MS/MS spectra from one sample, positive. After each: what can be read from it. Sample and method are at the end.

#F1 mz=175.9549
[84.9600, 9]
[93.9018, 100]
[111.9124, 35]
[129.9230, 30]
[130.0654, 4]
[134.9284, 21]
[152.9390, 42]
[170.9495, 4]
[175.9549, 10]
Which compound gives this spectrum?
Likely inorganic or metal-containing ion. CE 40.

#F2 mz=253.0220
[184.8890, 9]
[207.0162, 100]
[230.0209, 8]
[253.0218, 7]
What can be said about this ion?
Likely inorganic or metal-containing ion. A better scan would help confirm this. CE 10.

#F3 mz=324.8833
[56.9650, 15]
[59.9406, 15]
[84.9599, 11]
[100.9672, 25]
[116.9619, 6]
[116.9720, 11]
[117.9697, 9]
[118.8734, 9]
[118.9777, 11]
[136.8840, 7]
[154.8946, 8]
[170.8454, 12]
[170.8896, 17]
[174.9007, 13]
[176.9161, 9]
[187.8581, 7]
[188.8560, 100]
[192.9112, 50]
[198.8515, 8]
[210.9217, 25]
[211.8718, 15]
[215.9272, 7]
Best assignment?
Likely inorganic or metal-containing ion. CE 60.

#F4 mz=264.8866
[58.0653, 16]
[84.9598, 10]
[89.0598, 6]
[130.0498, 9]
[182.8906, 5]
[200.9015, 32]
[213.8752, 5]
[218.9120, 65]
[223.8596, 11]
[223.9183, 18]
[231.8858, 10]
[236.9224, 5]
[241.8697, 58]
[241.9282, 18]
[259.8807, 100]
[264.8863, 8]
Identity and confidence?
Likely inorganic or metal-containing ion. CE 15.

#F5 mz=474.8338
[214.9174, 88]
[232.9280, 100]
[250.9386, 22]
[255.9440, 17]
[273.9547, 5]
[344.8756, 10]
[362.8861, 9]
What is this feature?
Likely inorganic or metal-containing ion. CE 30.

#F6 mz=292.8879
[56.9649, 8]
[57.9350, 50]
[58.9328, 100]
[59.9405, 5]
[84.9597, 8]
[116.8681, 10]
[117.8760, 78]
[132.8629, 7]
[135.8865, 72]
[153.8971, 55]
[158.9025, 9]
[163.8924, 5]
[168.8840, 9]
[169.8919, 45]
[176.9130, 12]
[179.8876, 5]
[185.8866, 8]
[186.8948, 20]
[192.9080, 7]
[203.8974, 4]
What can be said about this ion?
Likely inorganic or metal-containing ion. CE 80.

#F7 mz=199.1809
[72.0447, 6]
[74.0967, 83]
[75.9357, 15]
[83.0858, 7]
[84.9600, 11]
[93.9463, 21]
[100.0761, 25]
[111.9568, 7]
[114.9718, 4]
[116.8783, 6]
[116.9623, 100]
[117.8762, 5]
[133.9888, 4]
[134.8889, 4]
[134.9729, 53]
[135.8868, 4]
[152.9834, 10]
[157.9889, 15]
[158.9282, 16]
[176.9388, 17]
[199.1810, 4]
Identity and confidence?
Best ion formula, uncertain: C11H23N2O+. This spectrum alone may not be enough to confirm it. Some main peaks are unassigned, so the spectrum may be mixed. CE 30.

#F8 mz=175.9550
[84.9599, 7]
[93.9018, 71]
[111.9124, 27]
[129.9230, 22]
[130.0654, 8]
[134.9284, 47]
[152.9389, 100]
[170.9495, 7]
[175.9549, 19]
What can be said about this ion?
Likely inorganic or metal-containing ion. CE 30.

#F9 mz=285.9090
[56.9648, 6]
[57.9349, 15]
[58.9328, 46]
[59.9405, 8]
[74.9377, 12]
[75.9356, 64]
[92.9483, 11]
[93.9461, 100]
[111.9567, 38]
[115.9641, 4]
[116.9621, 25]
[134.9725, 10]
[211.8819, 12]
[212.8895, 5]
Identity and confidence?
Likely inorganic or metal-containing ion. CE 80.

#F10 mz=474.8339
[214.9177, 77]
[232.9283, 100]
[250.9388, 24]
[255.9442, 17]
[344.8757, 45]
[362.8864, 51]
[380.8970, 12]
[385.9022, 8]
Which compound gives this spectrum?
Likely inorganic or metal-containing ion. CE 25.

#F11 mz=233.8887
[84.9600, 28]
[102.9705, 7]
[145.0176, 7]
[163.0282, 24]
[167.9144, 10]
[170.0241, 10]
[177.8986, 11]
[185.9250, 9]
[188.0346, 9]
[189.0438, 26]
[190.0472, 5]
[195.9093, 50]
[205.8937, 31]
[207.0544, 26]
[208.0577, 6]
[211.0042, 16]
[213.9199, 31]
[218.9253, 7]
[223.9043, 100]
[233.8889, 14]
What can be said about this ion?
Probably not a sample metabolite as such: iron adduct ion, FeC4HNO5Cl+. CE 15.

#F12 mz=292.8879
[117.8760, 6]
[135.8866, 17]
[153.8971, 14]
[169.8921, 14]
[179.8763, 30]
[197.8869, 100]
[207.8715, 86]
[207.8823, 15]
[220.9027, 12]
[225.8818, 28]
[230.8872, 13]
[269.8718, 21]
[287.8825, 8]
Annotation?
Likely inorganic or metal-containing ion. CE 30.

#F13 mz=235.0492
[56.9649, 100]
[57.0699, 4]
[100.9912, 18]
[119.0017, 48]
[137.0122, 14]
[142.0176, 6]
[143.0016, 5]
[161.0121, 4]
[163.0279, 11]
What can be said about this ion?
Probably not a sample metabolite as such: calcium adduct ion, CaC7H15O6+. CE 50.

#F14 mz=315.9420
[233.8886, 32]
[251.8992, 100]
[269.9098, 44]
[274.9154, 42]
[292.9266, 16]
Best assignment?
Likely inorganic or metal-containing ion. CE 10.

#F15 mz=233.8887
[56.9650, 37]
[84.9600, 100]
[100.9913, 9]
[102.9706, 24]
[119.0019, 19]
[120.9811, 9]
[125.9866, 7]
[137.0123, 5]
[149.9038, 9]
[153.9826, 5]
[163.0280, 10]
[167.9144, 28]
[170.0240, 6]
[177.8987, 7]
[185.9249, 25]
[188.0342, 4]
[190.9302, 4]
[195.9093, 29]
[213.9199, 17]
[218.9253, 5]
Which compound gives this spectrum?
Likely inorganic or metal-containing ion. CE 40.

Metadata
Study organism: Homo sapiens
Title: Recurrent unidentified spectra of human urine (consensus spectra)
